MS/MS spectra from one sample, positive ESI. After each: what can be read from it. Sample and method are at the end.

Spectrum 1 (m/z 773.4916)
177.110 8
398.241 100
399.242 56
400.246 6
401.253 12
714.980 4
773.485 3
Tentative composition C42H66N6NaO6+. Estimated probability 0.53. It comes off at 66 s.

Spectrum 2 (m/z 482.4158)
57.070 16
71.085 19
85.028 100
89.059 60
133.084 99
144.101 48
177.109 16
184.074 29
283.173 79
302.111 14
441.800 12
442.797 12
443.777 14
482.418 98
By mass alone: 89.059 C4H9O2+, 85.028 C4H5O2+, 71.085 C5H11+, 57.070 C4H9+. Commonly read as 89.059 (polyethylene glycol unit), though other structures fit. No formula scored well. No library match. It comes off at 340 s.

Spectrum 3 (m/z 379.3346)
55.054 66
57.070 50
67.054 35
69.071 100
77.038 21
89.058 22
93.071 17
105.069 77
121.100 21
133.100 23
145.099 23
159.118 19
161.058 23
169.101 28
By mass alone: 169.101 C13H13+, 133.100 C10H13+, 105.069 C8H9+, 77.038 C6H5+, 69.071 C5H9+, 67.054 C5H7+, 57.070 C4H9+, 55.054 C4H7+. Formula candidates: C28H43+, score 0.38. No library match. It comes off at 313 s.

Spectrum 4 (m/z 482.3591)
57.069 17 C4H9+
85.100 24 C6H13+
87.044 24 C4H7O2+
89.060 19
104.107 100 C5H14NO+
105.110 15
145.047 4
184.072 2
220.943 7
248.147 21
248.202 5 C16H26NO+
273.136 18
402.271 10
482.360 38 C24H53NO6P+ (precursor)
Probably LPC O-16:0, C24H52NO6P, as [M+H]+. This scan alone may not settle the call. Estimated probability 0.81. It comes off at 183 s.

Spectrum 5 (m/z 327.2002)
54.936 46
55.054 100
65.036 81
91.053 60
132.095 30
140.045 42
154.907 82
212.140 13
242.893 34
By mass alone: 140.045 C5H6N3O2+, 55.054 C4H7+. No formula scored well. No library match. It comes off at 87 s.

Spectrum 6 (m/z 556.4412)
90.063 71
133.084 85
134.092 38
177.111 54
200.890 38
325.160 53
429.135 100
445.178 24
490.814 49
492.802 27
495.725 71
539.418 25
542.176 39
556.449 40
Composition C28H62NO9+; not identified further. Much of the strong signal is not assigned to this ion. It comes off at 58 s.

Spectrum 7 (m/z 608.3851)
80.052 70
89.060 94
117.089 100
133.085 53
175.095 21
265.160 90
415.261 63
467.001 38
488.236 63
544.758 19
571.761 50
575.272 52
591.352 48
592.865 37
Tentative composition C26H58NO14+. Much of the strong signal is not assigned to this ion. It comes off at 235 s.

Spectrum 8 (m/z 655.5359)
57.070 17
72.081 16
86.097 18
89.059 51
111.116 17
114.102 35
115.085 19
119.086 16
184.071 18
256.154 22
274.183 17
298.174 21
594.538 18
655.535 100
By mass alone: 119.086 C9H11+, 114.102 C5H12N3+, 111.116 C8H15+, 89.059 C4H9O2+, 86.097 C5H12N+, 72.081 C4H10N+, 57.070 C4H9+. Commonly read as 89.059 (polyethylene glycol unit), though other structures fit. No formula scored well. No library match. It comes off at 344 s.

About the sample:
Sample origin: Tunicata
MS platform: 6545 Q-TOF LC/MS
Study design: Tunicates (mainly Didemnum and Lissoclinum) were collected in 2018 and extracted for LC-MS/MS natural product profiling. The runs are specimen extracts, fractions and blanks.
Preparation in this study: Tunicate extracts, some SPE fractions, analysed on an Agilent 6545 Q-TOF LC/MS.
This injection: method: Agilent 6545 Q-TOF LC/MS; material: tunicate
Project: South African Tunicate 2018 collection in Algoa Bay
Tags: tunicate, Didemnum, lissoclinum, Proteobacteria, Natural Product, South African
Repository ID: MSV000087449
